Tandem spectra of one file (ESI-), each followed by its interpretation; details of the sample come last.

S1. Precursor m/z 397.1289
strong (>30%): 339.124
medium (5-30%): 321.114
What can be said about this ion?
C22H21O7-; most likely C22H22O7 as [M-H]-. No structure assigned.
Assigned peaks: 339.124 C20H19O5- (loss of C2H2O2); 321.114 C20H17O4- (loss of C2H4O3)

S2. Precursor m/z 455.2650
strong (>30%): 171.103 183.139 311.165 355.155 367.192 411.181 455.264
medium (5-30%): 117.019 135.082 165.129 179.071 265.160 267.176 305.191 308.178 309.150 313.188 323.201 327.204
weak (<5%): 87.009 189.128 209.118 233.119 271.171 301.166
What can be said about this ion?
Fragments with one fitting formula: 171.103 C9H15O3-, 165.129 C11H17O-, 135.082 C9H11O-, 117.019 C4H5O4-. Formula: undetermined. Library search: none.

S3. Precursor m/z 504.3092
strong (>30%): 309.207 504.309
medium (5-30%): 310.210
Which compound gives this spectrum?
C25H47NO7P-; most likely C25H48NO7P as [M-H]-. No structure assigned. Likely class: Glycerophospholipids. A better scan would help confirm this.
Candidates for C25H48NO7P [M-H]-, with the chance of each: 12% CCCCCC=CCC=CCCCCCCCC(=O)OCC(O)COP(=O)(O)OCCN(C)C (in silico); 12% CCCCCC=CCC=CCCCCCCCC(=O)OC(CO)COP(=O)(O)OCCN(C)C; 76% none of these
Assigned peaks: 504.309 precursor; 309.207 C18H29O4- (loss of C7H18NO3P)

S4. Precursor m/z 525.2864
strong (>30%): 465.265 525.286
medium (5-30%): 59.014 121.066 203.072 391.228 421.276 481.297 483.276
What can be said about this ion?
Ion formula probably C31H41O7-. Likely class: Steroids and steroid derivatives.
Assigned peaks: 525.286 precursor; 483.276 C29H39O6- (loss of C2H2O); 481.297 C30H41O5- (loss of CO2); 465.265 C29H37O5- (loss of C2H4O2); 421.276 C28H37O3- (loss of C3H4O4); 391.228 C26H31O3- (loss of C5H10O4); 203.072 C12H11O3-; 121.066 C8H9O-; 59.014 C2H3O2-

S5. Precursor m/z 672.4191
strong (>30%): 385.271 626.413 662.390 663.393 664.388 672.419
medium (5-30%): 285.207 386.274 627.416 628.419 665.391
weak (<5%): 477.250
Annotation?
Ion formula probably C32H58N5O10-. A better scan would help confirm this.

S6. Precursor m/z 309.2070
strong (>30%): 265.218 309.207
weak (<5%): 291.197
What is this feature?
C18H29O4-; most likely C18H30O4 as [M-H]-. No structure assigned.
Assigned peaks: 309.207 precursor; 291.197 C18H27O3- (loss of H2O); 265.218 C17H29O2- (loss of CO2)

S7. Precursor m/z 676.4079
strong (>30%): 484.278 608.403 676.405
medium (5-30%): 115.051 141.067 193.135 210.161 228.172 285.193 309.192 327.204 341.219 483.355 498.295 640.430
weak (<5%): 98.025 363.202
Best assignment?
Fragments with one fitting formula: 141.067 C6H9N2O2-, 115.051 C4H7N2O2-, 98.025 C4H4NO2-. Formula: undetermined. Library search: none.

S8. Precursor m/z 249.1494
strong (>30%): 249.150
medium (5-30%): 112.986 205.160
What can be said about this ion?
C15H21O3-; most likely C15H22O3 as [M-H]-. No structure assigned.
Candidates for C15H22O3 [M-H]-, with the chance of each: 30% 3,5-Di-Tert-Butyl-4-Hydroxybenzoic Acid, CC(C)(C)c1cc(C(=O)O)cc(C(C)(C)C)c1O; 6% 3,5-ditert-butyl-2-hydroxybenzoic acid, CC(C)(C)c1cc(C(=O)O)c(O)c(C(C)(C)C)c1; 64% none of these
Assigned peaks: 249.150 precursor; 205.160 C14H21O- (loss of CO2)

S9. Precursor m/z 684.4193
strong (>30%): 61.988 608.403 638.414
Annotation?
Ion formula C33H58N5O10-; adduct and structure open.
Assigned peaks: 638.414 C32H56N5O8- (loss of CH2O2); 608.403 C31H54N5O7- (loss of C2H4O3)

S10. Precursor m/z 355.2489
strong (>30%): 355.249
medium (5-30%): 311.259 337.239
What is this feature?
C20H35O5-; most likely C20H36O5 as [M-H]-. No structure assigned.
Assigned peaks: 355.249 precursor; 337.239 C20H33O4- (loss of H2O); 311.259 C19H35O3- (loss of CO2)

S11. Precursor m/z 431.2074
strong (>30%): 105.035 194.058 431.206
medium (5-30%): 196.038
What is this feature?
C24H31O7-; most likely C24H32O7 as [M-H]-. No structure assigned.
Assigned peaks: 431.206 precursor; 196.038 C9H8O5-•; 194.058 C10H10O4-•; 105.035 C7H5O-

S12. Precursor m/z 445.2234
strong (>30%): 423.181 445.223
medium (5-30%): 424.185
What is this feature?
Ion formula C25H33O7-; adduct and structure open. This ion alone may not settle the call.

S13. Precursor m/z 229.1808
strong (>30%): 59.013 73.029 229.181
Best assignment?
C13H25O3-; most likely C13H26O3 as [M-H]-. No structure assigned.
Assigned peaks: 229.181 precursor; 73.029 C3H5O2- (loss of C10H20O); 59.013 C2H3O2- (loss of C11H22O)

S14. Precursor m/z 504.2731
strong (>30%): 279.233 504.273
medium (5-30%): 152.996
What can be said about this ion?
C24H43NO8P-; most likely C24H44NO8P as [M-H]-. No structure assigned. Likely class: Glycerophospholipids.
Candidates for C24H44NO8P [M-H]-, with the chance of each: 18% CCCCCC=CCC=CCCCCCCCC(=O)OCC(O)COP(=O)(O)OCCNC=O (in silico); 6% CCCCC=CCC=CCCCCCCCC(=O)NCCOP(=O)(O)OCC(O)COC(C)=O; 76% none of these
Assigned peaks: 504.273 precursor; 279.233 C18H31O2-; 152.996 C3H6O5P-

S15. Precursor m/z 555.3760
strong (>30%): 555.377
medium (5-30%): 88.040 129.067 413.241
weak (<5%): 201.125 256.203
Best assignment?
Formula candidates: C28H51N4O7-, score 0.58. The first would be C28H52N4O7 as [M-H]-. Under C28H51N4O7-: fragment formulas: 413.241 C19H33N4O6-, 256.203 C13H26N3O2-, 201.125 C9H17N2O3-, 129.067 C5H9N2O2-, 88.040 C3H6NO2-. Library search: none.

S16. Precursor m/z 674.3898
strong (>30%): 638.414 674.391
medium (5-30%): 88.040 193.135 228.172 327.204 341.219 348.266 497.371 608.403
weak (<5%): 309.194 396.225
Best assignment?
C32H57ClN5O8-; most likely C32H57N5O8 as [M+Cl]-. No structure assigned. This ion alone may not settle the call.
Assigned peaks: 674.391 precursor; 638.414 C32H56N5O8- (loss of HCl); 608.403 C31H54N5O7- (loss of CH3ClO); 497.371 C26H49N4O5- (loss of C6H8ClNO3); 396.225 C18H30N5O5-; 348.266 C20H34N3O2-; 341.219 C16H29N4O4-; 327.204 C15H27N4O4-; 309.194 C15H25N4O3-; 228.172 C11H22N3O2-; 193.135 C11H17N2O-; 88.040 C3H6NO2-

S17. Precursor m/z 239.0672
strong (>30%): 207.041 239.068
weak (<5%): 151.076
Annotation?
Ion formula C10H11N2O5-; adduct and structure open. Likely class: Phenols.
Assigned peaks: 239.068 precursor; 207.041 C9H7N2O4- (loss of CH4O); 151.076 C9H11O2- (loss of CN2O3)

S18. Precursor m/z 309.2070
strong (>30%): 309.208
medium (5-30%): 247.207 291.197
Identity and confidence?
C18H29O4-; most likely C18H30O4 as [M-H]-. No structure assigned. Likely class: Fatty Acyls. A better scan would help confirm this.
Assigned peaks: 309.208 precursor; 291.197 C18H27O3- (loss of H2O); 247.207 C17H27O- (loss of CH2O3)

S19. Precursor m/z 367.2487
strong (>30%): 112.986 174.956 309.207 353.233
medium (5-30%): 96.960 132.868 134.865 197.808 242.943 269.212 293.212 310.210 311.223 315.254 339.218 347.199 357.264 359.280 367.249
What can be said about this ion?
Ion formula probably C21H35O5-. Much of the strong signal is not assigned to this ion.
